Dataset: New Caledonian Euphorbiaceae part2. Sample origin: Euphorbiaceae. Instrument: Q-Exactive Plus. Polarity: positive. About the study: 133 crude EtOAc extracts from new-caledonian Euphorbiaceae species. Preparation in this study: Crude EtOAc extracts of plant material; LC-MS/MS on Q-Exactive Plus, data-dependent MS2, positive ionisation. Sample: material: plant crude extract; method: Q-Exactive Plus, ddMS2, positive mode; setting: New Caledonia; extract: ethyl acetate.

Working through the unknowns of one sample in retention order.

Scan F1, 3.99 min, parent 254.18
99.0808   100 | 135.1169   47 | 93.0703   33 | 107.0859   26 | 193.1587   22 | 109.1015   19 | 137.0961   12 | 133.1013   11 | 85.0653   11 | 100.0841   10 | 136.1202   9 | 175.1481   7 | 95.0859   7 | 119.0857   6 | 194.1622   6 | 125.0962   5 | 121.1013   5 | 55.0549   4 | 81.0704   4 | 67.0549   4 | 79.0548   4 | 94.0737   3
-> No annotation.

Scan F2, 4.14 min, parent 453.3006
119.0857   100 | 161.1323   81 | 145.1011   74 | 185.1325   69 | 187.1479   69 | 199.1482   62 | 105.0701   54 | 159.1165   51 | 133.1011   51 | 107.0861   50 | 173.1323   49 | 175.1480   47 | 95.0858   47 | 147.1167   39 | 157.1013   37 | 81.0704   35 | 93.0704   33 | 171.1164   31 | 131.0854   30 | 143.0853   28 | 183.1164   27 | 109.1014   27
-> Low-mass fragments fit 173.1323 C13H17+, 161.1323 C12H17+, 159.1165 C12H15+, 157.1013 C12H13+, 145.1011 C11H13+, 143.0853 C11H11+, 131.0854 C10H11+, 119.0857 C9H11+, 109.1014 C8H13+, 107.0861 C8H11+, 105.0701 C8H9+, 95.0858 C7H11+, 93.0704 C7H9+, 81.0704 C6H9+.

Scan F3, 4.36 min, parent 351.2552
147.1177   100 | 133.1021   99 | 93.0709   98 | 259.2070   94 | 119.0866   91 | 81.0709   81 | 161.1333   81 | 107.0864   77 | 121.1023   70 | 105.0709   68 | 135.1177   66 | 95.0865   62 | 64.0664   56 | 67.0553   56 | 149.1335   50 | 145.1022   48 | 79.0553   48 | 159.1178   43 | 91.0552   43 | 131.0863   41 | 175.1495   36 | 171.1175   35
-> Low-mass fragments fit 161.1333 C12H17+, 159.1178 C12H15+, 149.1335 C11H17+, 145.1022 C11H13+, 131.0863 C10H11+, 107.0864 C8H11+.

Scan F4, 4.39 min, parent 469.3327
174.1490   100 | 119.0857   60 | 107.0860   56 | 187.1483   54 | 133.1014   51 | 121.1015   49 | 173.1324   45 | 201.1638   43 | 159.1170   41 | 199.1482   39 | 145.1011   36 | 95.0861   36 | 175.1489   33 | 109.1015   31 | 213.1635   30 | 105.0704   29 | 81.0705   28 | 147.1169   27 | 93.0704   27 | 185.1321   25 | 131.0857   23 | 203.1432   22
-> Low-mass fragments fit 173.1324 C13H17+, 159.1170 C12H15+, 145.1011 C11H13+, 131.0857 C10H11+, 119.0857 C9H11+, 109.1015 C8H13+, 107.0860 C8H11+, 105.0704 C8H9+, 95.0861 C7H11+, 93.0704 C7H9+, 81.0705 C6H9+.

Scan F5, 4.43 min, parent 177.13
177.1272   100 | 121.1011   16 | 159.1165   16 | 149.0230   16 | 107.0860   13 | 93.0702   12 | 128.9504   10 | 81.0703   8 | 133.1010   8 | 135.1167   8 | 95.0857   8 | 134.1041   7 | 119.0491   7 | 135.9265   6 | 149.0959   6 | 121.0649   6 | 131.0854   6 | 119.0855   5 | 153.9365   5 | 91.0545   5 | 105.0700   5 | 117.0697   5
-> Unassigned.

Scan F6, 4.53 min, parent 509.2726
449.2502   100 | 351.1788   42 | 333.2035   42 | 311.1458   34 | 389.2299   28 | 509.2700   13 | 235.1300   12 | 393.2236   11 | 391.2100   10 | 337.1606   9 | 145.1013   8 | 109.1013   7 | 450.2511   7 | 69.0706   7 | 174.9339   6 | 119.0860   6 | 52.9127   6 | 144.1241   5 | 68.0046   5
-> Low-mass fragments fit 145.1013 C11H13+, 144.1241 C5H14N5+, 119.0860 C9H11+, 109.1013 C8H13+, 69.0706 C5H9+.

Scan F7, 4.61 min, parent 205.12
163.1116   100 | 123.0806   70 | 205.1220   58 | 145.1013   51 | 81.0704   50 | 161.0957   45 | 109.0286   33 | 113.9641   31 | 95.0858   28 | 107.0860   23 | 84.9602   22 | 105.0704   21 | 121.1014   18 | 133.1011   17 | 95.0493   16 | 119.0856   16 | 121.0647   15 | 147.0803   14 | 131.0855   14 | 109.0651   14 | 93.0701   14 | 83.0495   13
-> Low-mass fragments fit 131.0855 C10H11+, 123.0806 C8H11O+, 109.0651 C7H9O+, 107.0860 C8H11+, 95.0858 C7H11+, 95.0493 C6H7O+, 93.0701 C7H9+, 83.0495 C5H7O+, 81.0704 C6H9+.

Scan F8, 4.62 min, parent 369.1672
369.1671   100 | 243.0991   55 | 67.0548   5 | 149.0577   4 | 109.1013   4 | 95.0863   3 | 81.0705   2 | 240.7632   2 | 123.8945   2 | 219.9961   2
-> Low-mass fragments fit 109.1013 C8H13+, 95.0863 C7H11+, 67.0548 C5H7+.

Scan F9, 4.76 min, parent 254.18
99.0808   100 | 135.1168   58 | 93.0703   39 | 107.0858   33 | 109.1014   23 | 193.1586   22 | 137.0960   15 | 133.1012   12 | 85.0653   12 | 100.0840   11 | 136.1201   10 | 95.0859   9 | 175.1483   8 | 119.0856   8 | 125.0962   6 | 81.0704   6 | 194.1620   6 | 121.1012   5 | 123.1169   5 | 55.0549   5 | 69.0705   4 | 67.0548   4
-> No confident match or formula.

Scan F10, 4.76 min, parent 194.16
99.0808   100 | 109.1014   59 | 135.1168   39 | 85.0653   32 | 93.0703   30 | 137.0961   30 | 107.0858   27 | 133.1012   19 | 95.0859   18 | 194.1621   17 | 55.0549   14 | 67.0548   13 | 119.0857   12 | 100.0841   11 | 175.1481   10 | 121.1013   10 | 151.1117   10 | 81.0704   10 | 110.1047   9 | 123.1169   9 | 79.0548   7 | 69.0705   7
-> No annotation.

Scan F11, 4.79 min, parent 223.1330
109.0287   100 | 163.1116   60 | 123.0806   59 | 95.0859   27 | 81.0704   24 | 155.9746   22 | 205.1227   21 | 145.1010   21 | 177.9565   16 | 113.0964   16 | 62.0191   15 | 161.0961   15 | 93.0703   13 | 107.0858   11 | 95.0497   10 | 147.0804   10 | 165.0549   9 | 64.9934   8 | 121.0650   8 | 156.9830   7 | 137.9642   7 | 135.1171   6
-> Low-mass fragments fit 145.1010 C11H13+, 123.0806 C8H11O+, 121.0650 C8H9O+, 113.0964 C7H13O+, 109.0287 C6H5O2+, 107.0858 C8H11+, 95.0859 C7H11+, 95.0497 C6H7O+, 93.0703 C7H9+, 81.0704 C6H9+.

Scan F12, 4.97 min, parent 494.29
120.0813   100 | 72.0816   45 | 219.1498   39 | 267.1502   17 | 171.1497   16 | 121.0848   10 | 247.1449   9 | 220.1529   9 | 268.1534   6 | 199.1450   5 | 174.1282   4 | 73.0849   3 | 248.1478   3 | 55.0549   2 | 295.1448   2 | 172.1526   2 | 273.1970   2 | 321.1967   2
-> Low-mass fragments fit 171.1497 C9H19N2O+, 120.0813 C8H10N+, 72.0816 C4H10N+.

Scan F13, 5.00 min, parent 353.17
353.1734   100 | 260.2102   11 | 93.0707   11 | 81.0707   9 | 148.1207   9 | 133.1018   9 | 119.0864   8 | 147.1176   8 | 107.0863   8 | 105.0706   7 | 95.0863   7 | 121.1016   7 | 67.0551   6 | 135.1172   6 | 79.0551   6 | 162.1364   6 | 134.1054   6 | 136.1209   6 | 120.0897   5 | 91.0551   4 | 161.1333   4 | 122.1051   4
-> Low-mass fragments fit 161.1333 C12H17+, 119.0864 C9H11+, 107.0863 C8H11+, 105.0706 C8H9+, 95.0863 C7H11+, 93.0707 C7H9+, 91.0551 C7H7+, 81.0707 C6H9+, 79.0551 C6H7+, 67.0551 C5H7+.

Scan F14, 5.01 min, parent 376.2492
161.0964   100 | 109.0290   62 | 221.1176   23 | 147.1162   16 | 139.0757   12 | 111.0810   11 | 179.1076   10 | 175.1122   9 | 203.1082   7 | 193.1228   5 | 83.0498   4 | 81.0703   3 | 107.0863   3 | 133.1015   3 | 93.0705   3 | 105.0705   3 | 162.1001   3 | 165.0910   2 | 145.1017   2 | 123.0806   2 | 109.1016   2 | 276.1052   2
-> Low-mass fragments fit 111.0810 C7H11O+, 109.0290 C6H5O2+.

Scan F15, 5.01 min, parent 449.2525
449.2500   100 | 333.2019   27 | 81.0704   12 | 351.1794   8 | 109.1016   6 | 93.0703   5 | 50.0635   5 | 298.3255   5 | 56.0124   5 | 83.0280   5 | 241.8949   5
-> Low-mass fragments fit 109.1016 C8H13+, 93.0703 C7H9+, 81.0704 C6H9+.

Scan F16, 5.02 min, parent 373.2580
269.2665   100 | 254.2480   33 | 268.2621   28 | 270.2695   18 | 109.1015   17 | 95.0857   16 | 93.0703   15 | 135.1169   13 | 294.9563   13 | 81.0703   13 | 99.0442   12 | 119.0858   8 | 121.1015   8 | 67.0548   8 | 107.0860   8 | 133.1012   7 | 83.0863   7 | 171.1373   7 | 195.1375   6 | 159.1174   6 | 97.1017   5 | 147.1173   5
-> Low-mass fragments fit 159.1174 C12H15+, 119.0858 C9H11+, 109.1015 C8H13+, 107.0860 C8H11+, 99.0442 C5H7O2+, 97.1017 C7H13+, 95.0857 C7H11+, 93.0703 C7H9+, 83.0863 C6H11+, 81.0703 C6H9+, 67.0548 C5H7+.

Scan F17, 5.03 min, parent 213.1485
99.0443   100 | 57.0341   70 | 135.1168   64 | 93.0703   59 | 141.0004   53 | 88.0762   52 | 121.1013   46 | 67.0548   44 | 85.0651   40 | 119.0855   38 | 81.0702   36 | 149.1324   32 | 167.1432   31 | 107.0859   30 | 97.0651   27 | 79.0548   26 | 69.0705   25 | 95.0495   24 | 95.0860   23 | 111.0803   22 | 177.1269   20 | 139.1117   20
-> Low-mass fragments fit 149.1324 C11H17+, 107.0859 C8H11+, 99.0443 C5H7O2+, 97.0651 C6H9O+, 95.0860 C7H11+, 95.0495 C6H7O+, 93.0703 C7H9+, 85.0651 C5H9O+, 81.0702 C6H9+, 79.0548 C6H7+, 69.0705 C5H9+, 67.0548 C5H7+, 57.0341 C3H5O+.

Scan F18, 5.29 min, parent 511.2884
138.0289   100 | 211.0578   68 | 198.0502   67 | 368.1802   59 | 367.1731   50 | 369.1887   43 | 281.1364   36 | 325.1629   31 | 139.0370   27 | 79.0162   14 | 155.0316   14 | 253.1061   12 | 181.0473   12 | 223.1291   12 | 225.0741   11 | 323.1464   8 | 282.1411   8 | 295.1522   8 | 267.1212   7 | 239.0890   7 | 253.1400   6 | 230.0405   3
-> Unknown.

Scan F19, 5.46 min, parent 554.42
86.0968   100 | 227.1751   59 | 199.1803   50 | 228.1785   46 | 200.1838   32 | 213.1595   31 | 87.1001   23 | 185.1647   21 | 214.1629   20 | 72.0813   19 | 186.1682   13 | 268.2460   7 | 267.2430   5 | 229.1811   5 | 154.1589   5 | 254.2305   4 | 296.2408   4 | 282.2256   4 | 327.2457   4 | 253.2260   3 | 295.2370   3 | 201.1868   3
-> Low-mass fragments fit 86.0968 C5H12N+, 72.0813 C4H10N+.

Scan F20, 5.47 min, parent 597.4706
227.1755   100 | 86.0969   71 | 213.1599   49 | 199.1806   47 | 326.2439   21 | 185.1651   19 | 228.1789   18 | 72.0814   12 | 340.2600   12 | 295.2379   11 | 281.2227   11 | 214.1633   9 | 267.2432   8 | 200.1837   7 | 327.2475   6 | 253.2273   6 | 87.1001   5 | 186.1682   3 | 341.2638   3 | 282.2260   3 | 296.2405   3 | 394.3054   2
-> Low-mass fragments fit 86.0969 C5H12N+, 72.0814 C4H10N+.

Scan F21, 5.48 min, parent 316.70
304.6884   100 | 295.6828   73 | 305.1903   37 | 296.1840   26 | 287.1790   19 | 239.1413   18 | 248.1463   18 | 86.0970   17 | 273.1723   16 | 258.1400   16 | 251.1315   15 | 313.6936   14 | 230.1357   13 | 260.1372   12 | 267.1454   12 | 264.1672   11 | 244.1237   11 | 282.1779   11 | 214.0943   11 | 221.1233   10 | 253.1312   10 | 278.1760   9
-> Low-mass fragments fit 86.0970 C5H12N+.

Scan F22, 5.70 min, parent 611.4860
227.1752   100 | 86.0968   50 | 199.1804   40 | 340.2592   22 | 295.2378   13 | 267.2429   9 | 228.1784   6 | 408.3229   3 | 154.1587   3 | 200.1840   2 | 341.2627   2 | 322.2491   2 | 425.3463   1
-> Low-mass fragments fit 86.0968 C5H12N+.
